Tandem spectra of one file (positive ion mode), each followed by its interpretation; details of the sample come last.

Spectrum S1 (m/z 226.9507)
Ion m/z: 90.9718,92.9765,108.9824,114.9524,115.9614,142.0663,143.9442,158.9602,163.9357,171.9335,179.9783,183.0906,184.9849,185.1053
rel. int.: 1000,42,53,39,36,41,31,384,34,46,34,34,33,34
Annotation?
Reads as salt cluster ion (C3HO4F3Na3+). A better scan would help confirm this. Estimated probability 0.95. Retention time: 449 s.

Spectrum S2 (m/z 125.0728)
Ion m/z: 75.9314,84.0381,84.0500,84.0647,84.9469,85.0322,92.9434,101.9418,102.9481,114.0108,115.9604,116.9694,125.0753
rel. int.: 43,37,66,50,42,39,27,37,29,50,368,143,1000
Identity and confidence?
Likely inorganic or metal-containing ion. A better scan would help confirm this. Estimated probability 0.75. Retention time: 447 s.

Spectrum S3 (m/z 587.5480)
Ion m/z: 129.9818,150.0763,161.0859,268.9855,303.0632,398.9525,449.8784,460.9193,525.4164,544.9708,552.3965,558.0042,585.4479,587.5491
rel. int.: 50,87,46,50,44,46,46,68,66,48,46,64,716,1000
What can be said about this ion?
Ion formula C36H72N2NaO2+; adduct and structure open. Another ion of the same compound would help confirm this. Retention time: 443 s.

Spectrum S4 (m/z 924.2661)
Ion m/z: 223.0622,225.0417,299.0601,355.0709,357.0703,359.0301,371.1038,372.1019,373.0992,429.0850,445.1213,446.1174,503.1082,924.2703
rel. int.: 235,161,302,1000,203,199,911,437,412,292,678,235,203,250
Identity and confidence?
Likely siloxane background ion. A better scan would help confirm this. Estimated probability 0.93. Retention time: 436 s.

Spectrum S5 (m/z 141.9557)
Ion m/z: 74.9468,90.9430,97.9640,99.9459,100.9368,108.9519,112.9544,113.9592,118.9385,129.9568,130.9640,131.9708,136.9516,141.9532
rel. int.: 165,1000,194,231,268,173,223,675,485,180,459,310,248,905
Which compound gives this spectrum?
Likely inorganic or metal-containing ion. Estimated probability 0.80. Retention time: 454 s.

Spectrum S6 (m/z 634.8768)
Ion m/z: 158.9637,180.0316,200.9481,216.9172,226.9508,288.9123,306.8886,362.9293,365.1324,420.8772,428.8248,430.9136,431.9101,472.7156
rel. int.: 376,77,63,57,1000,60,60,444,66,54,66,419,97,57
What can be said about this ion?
Likely inorganic or metal-containing ion. Estimated probability 0.80. Retention time: 450 s.

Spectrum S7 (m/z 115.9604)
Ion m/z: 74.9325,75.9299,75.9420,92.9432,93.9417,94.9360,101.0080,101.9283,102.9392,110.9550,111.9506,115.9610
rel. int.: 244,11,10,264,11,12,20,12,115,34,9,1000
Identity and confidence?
Likely inorganic or metal-containing ion. Estimated probability 0.80. Retention time: 448 s.

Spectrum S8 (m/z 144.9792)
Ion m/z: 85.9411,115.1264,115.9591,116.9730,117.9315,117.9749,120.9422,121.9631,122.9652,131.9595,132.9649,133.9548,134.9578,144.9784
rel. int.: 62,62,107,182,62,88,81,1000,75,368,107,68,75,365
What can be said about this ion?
Likely inorganic or metal-containing ion. A better scan would help confirm this. Estimated probability 0.78. Retention time: 450 s.

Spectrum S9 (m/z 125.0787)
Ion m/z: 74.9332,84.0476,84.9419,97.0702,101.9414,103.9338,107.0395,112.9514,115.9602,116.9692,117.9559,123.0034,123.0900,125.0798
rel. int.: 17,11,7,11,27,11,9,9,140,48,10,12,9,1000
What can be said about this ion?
Likely inorganic or metal-containing ion. Estimated probability 0.80. Retention time: 449 s.

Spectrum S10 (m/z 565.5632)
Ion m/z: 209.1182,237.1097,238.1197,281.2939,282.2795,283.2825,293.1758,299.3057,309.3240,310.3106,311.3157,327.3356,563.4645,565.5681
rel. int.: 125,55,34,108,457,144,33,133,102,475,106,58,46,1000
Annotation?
Likely N-[2-(hexadecanoylamino)ethyl]octadecanamide, CCCCCCCCCCCCCCCCCC(=O)NCCNC(=O)CCCCCCCCCCCCCCC or a close isomer (C36H72N2O2, [M+H]+). Estimated probability 0.71. Retention time: 442 s.
Structure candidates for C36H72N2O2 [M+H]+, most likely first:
- N-[2-(hexadecanoylamino)ethyl]octadecanamide, CCCCCCCCCCCCCCCCCC(=O)NCCNC(=O)CCCCCCCCCCCCCCC (0.71)
- not listed (0.29)
Peaks:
- 565.5681 precursor
- 327.3356 C20H43N2O+
- 310.3106 C20H40NO+
- 309.3240 C20H41N2+
- 299.3057 C18H39N2O+
- 282.2795 C18H36NO+
- 281.2939 C18H37N2+

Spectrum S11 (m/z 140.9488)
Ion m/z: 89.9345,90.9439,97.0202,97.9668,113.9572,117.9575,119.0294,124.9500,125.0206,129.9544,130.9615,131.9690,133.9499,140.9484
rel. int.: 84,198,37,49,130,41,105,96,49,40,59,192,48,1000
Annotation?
Likely inorganic or metal-containing ion. A better scan would help confirm this. Estimated probability 0.78. Retention time: 457 s.

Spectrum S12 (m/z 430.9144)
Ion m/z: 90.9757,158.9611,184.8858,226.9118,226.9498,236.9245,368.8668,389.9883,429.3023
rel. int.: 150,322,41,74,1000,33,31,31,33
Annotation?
Likely inorganic or metal-containing ion. Estimated probability 0.80. Retention time: 450 s.

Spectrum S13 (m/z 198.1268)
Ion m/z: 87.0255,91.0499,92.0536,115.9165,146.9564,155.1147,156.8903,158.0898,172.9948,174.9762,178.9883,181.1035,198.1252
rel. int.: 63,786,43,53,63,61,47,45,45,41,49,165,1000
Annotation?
Ion formula C14H16N+; adduct and structure open. A better scan would help confirm this. Retention time: 450 s.

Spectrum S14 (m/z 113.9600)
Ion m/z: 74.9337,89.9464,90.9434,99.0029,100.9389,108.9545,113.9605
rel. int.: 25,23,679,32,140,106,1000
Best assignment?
Likely inorganic or metal-containing ion. A better scan would help confirm this. Estimated probability 0.78. Retention time: 451 s.

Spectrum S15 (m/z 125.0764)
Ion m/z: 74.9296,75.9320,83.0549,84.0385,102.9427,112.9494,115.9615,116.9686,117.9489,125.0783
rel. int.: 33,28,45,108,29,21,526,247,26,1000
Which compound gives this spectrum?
Likely inorganic or metal-containing ion. Estimated probability 0.80. Retention time: 448 s.

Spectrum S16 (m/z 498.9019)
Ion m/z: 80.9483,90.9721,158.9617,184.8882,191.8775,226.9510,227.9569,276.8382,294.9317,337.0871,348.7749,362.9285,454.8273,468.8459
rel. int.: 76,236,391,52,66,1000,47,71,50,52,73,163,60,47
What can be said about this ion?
Likely inorganic or metal-containing ion. Estimated probability 0.80. Retention time: 450 s.

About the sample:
Organism or sample type: Homo sapiens
Instrument: maXis
Run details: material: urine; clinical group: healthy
Dataset: DrugMetabolism
Repository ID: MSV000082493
